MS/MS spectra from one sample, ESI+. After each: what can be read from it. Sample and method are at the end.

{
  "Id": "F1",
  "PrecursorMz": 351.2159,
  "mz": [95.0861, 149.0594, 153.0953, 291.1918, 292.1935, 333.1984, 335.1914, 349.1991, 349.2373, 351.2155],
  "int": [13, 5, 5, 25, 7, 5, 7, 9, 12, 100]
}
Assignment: Mass differences fit C2H4O2 to 291.1918. By mass alone: 95.0861 C7H11+. No formula scored well. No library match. Elutes at 5.5 min.

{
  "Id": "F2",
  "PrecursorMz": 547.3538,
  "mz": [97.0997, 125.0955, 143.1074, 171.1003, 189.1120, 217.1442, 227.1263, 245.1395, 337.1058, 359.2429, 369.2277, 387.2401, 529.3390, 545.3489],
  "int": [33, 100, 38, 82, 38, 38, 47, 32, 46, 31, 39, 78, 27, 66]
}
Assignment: Mass differences fit H2O to 529.3390. By mass alone: 143.1074 C8H15O2+, 97.0997 C7H13+. No formula scored well. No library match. Elutes at 5.5 min.

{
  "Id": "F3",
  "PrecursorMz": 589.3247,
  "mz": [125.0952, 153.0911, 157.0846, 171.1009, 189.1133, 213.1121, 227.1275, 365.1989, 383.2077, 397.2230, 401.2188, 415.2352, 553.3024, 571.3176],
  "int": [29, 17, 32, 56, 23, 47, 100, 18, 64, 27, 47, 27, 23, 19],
  "annotation": ["C8H13O+", "C9H13O2+", "C8H13O3+", "C9H15O3+", "", "C11H17O4+", "C12H19O4+", "", "C20H31O7+", "C21H33O7+", "C20H33O8+", "", "C29H45O10+ (loss of 2 H2O)", ""]
}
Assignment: Tentative composition C29H49O12+. Elutes at 5.5 min.

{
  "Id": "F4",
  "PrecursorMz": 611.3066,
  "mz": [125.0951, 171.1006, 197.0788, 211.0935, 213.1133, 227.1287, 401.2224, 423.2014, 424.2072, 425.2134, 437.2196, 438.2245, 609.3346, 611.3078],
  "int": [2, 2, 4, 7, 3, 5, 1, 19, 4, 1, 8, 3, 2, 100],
  "annotation": ["C8H13O+", "C9H15O3+", "", "", "C11H17O4+", "C12H19O4+", "", "", "", "", "C23H33O8+", "", "", ""]
}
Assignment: Tentative composition C29H48NaO12+. Elutes at 5.5 min.

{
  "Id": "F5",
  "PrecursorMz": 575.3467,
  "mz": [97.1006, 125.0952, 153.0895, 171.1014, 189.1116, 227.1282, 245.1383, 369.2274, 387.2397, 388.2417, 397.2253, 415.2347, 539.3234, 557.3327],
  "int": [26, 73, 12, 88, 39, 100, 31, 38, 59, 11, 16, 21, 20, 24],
  "annotation": ["C7H13+", "C8H13O+", "C9H13O2+", "C9H15O3+", "C9H17O4+", "C12H19O4+", "C12H21O5+", "C20H33O6+", "C20H35O7+", "", "", "C21H35O8+", "C29H47O9+ (loss of 2 H2O)", "C29H49O10+ (loss of H2O)"]
}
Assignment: Tentative composition C29H51O11+. Elutes at 5.6 min.

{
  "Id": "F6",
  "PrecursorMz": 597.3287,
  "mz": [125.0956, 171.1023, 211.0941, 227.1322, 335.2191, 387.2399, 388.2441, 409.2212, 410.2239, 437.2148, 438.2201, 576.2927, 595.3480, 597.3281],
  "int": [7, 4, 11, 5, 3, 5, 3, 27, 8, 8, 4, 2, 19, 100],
  "annotation": ["C8H13O+", "C9H15O3+", "", "", "", "C20H35O7+", "", "", "", "C21H34NaO8+", "", "", "", "precursor"]
}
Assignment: Tentative composition C29H50NaO11+. Elutes at 5.6 min.

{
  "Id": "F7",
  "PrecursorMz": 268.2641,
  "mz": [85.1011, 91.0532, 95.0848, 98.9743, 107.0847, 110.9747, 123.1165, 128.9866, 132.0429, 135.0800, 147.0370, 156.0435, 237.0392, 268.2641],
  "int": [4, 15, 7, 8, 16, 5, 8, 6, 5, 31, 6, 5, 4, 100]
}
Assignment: Tentative composition C17H34NO+. A better scan would help confirm this. Elutes at 5.7 min.

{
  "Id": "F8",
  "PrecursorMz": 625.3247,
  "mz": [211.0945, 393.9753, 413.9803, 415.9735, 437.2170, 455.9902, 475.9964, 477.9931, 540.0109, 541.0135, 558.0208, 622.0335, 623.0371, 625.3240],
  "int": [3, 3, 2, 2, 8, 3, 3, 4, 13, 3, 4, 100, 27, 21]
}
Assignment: Tentative composition C30H50NaO12+. This ion alone may not settle the call. Much of the strong signal is not assigned to this ion. Elutes at 5.7 min.

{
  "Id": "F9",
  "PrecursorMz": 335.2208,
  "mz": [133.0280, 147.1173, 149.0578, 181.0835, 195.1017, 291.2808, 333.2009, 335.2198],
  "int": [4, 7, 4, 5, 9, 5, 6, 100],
  "annotation": ["C8H5O2+", "C11H15+", "C9H9O2+", "C10H13O3+", "C11H15O3+", "", "", "precursor"]
}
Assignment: Tentative composition C20H31O4+. Elutes at 5.7 min.

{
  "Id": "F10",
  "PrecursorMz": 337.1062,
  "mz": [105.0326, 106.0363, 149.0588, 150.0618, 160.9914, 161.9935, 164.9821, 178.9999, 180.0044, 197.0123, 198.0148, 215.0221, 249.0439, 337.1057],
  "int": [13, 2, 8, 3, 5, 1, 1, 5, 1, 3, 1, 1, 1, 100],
  "annotation": ["C7H5O+ benzoyl", "", "C9H9O2+ (piece *CCOC(=O)c1ccccc1)", "", "", "", "", "", "", "", "", "", "", "precursor"]
}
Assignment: Likely Diethylene glycol dibenzoate, O=C(OCCOCCOC(=O)c1ccccc1)c1ccccc1 (C18H18O5, [M+Na]+). Class: Benzene and substituted derivatives. Elutes at 5.9 min.
Candidates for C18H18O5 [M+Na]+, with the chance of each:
0.86 Diethylene glycol dibenzoate, O=C(OCCOCCOC(=O)c1ccccc1)c1ccccc1
0.14 other

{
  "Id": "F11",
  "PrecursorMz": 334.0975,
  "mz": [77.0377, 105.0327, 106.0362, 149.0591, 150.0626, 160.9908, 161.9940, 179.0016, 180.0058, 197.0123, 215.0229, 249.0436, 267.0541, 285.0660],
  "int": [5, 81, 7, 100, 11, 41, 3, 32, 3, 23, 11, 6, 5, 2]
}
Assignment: No formula scored well. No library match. Elutes at 5.9 min.

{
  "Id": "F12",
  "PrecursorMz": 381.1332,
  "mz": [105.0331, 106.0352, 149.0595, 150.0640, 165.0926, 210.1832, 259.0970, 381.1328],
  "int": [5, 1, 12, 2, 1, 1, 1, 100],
  "annotation": ["C7H5O+ benzoyl", "", "C9H9O2+ (piece *CCOC(=O)c1ccccc1)", "", "", "", "C15H15O4+", "precursor"]
}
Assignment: Likely Triethylene glycol dibenzoate, O=C(OCCOCCOCCOC(=O)c1ccccc1)c1ccccc1 (C20H22O6, [M+Na]+). Class: Benzene and substituted derivatives. Elutes at 6.0 min.
Candidates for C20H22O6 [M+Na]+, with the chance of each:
0.80 Triethylene glycol dibenzoate, O=C(OCCOCCOCCOC(=O)c1ccccc1)c1ccccc1
0.20 other

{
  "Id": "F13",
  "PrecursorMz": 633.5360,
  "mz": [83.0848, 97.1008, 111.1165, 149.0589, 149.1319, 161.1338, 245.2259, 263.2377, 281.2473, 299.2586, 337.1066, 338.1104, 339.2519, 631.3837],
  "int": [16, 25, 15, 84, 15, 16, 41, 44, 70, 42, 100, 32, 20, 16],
  "annotation": ["C6H11+", "C7H13+", "C8H15+", "C9H9O2+", "C11H17+", "", "C18H29+", "C18H31O+", "C18H33O2+", "C18H35O3+", "", "", "C20H35O4+", ""]
}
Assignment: Ion formula C36H73O8+; adduct and structure open. Class: Fatty Acyls. Elutes at 6.0 min.

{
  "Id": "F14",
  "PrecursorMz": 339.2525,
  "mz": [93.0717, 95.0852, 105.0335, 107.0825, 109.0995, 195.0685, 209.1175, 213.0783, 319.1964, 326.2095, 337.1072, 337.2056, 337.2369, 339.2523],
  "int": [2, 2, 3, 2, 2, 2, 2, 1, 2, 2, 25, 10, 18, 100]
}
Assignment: Ion formula C18H36NaO4+; adduct and structure open. This ion alone may not settle the call. Elutes at 6.1 min.

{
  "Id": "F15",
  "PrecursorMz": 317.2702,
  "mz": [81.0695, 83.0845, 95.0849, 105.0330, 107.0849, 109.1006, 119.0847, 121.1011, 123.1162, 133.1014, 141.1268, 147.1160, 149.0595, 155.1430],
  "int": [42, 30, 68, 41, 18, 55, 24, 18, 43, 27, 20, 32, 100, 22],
  "annotation": ["C6H9+", "C6H11+", "C7H11+", "", "C8H11+", "C8H13+", "C9H11+", "C9H13+", "C9H15+", "C10H13+", "C9H17O+", "C11H15+", "", "C10H19O+"]
}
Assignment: Ion formula C18H37O4+; adduct and structure open. Class: Fatty Acyls. Elutes at 6.1 min.

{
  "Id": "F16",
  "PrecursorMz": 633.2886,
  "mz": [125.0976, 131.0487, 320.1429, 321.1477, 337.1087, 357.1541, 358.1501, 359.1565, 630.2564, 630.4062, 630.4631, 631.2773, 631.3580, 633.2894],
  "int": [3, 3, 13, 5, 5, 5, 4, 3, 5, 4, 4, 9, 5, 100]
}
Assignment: Tentative formulas, best first: C33H45O12+ 0.13. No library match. Elutes at 6.2 min.

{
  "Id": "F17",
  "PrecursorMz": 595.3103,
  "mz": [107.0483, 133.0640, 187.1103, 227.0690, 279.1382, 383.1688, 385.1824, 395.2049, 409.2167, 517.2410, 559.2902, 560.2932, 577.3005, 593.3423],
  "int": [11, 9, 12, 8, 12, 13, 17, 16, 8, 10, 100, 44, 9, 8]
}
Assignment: Tentative composition C38H43O6+. A better scan would help confirm this. Elutes at 6.4 min.

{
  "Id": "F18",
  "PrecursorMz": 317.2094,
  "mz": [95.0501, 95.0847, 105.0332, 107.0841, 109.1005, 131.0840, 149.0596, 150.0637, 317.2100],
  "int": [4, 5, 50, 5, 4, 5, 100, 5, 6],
  "annotation": ["", "C7H11+", "C7H5O+", "", "C8H13+", "", "C9H9O2+", "", "precursor"]
}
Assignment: Tentative composition C18H30NaO3+. This ion alone may not settle the call. Elutes at 6.4 min.

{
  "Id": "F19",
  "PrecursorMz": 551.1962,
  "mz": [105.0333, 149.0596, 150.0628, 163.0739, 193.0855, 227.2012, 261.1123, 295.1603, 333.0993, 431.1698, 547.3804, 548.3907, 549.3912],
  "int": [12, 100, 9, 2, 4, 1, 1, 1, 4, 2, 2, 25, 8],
  "annotation": ["C7H5O+", "C9H9O2+", "", "", "C11H13O3+", "", "", "", "", "", "", "", ""]
}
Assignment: Likely formula C30H30O10 ([M+H]+, ion C30H31O10+). Class: Benzene and substituted derivatives. A better scan would help confirm this. Elutes at 6.6 min.
Candidates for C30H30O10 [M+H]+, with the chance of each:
0.18 O=C(OCCOCCOC(=O)c1ccccc1C(=O)OCCOCCOC(=O)c1ccccc1)c1ccccc1 (in silico)
0.82 other

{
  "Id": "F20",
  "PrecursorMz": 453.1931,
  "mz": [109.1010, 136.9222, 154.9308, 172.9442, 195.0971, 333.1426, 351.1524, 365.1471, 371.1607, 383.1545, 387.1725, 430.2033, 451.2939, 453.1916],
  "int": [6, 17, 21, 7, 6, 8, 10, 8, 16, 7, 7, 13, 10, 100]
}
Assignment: Tentative composition C24H30NaO7+. Elutes at 6.6 min.

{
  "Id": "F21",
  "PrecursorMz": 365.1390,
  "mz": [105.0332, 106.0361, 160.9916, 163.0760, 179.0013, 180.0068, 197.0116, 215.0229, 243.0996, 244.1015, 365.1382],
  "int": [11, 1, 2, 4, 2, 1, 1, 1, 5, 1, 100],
  "annotation": ["C7H5O+", "", "", "C10H11O2+", "", "", "", "", "", "", ""]
}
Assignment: Tentatively Di(propylene glycol) dibenzoate, CC(COCC(C)OC(=O)c1ccccc1)OC(=O)c1ccccc1 (C20H22O5, [M+Na]+). Class: Benzene and substituted derivatives. Elutes at 6.7 min.
Candidates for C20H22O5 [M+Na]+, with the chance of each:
0.54 Di(propylene glycol) dibenzoate, CC(COCC(C)OC(=O)c1ccccc1)OC(=O)c1ccccc1
0.16 2-(2-benzoyloxypropoxy)propyl benzoate, CC(COC(=O)c1ccccc1)OCC(C)OC(=O)c1ccccc1
0.07 2-(1-benzoyloxypropan-2-yloxy)propyl benzoate, CC(COC(=O)c1ccccc1)OC(C)COC(=O)c1ccccc1
0.23 other

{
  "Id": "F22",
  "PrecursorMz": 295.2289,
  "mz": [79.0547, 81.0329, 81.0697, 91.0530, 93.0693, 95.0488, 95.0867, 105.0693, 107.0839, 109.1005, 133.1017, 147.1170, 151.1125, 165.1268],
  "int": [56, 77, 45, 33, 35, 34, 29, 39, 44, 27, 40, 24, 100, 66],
  "annotation": ["C6H7+", "C5H5O+", "C6H9+", "C7H7+", "C7H9+", "C6H7O+", "C7H11+", "C8H9+", "C8H11+", "C8H13+", "C10H13+", "C11H15+", "C10H15O+", "C11H17O+"]
}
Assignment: A weak lead: FA 18:3;O, C18H30O3, [M+H]+. Elutes at 6.7 min.

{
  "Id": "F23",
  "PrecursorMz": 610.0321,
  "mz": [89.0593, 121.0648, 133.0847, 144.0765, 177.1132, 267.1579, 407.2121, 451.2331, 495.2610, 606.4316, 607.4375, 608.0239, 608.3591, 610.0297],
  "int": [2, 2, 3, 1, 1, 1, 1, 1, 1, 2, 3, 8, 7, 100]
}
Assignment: By mass alone: 89.0593 C4H9O2+. Commonly read as 89.0593 (polyethylene glycol unit), though other structures fit. No formula scored well. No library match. Elutes at 6.7 min.

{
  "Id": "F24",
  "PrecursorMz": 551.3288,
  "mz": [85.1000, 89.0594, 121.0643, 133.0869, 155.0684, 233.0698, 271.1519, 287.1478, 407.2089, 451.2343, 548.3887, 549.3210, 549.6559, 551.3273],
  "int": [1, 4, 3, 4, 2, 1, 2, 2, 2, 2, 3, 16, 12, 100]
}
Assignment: By mass alone: 89.0594 C4H9O2+, 85.1000 C6H13+. Commonly read as 89.0594 (polyethylene glycol unit), though other structures fit. No formula scored well. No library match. Elutes at 6.8 min.

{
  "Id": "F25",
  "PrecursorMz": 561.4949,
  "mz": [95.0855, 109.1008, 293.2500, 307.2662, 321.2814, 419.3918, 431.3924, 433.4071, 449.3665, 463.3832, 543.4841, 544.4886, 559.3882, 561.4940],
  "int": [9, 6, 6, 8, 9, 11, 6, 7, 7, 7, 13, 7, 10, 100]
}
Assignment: Mass differences fit H2O to 543.4841. By mass alone: 95.0855 C7H11+. No formula scored well. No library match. Elutes at 6.8 min.

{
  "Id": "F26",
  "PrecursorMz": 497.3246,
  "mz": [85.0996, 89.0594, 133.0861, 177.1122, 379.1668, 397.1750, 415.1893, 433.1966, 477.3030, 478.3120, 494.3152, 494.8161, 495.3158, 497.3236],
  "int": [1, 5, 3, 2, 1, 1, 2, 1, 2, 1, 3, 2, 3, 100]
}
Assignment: By mass alone: 89.0594 C4H9O2+, 85.0996 C6H13+. Commonly read as 89.0594 (polyethylene glycol unit), though other structures fit. No formula scored well. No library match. Elutes at 7.0 min.

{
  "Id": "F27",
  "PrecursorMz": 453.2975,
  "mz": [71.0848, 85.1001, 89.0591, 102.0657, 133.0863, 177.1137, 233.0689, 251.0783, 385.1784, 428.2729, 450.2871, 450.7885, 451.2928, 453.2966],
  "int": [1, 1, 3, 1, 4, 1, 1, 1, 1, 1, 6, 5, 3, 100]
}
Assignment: By mass alone: 89.0591 C4H9O2+, 85.1001 C6H13+, 71.0848 C5H11+. Commonly read as 89.0591 (polyethylene glycol unit), though other structures fit. No formula scored well. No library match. Elutes at 7.0 min.

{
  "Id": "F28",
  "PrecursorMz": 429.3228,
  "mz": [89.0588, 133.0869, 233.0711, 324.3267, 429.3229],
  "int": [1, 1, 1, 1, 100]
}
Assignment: Ion formula C24H45O6+; adduct and structure open. A better scan would help confirm this. Elutes at 7.0 min.

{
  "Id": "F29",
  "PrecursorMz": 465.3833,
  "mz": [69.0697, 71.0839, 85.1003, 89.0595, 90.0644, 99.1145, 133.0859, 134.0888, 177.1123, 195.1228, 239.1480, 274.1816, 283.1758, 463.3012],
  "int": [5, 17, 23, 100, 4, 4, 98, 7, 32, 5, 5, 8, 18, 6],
  "annotation": ["C5H9+", "C5H11+", "C6H13+", "", "", "C7H15+", "", "", "", "C8H19O5+", "C10H23O6+", "", "C12H27O7+", ""]
}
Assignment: [M+H]+ of C25H52O7; a weak lead is CCCCCCCCCCCCCOCCOCCOCCOCCOCCOCCO or something close to it. Class: Organooxygen compounds. Elutes at 7.2 min.
Candidates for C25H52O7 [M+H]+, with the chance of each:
0.42 CCCCCCCCCCCCCOCCOCCOCCOCCOCCOCCO
0.05 CC(C)CCCCCCCCCCOCCOCCOCCOCCOCCOCCO
0.53 other

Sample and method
Organism or sample type: Homo sapiens
MS platform: maXis
Study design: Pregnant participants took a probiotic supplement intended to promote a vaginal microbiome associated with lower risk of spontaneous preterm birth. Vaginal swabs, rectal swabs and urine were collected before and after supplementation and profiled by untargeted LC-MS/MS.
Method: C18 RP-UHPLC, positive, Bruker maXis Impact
Material: rectal swab
Clinical group: pregnant
Treatment: after probiotic supplement
Study: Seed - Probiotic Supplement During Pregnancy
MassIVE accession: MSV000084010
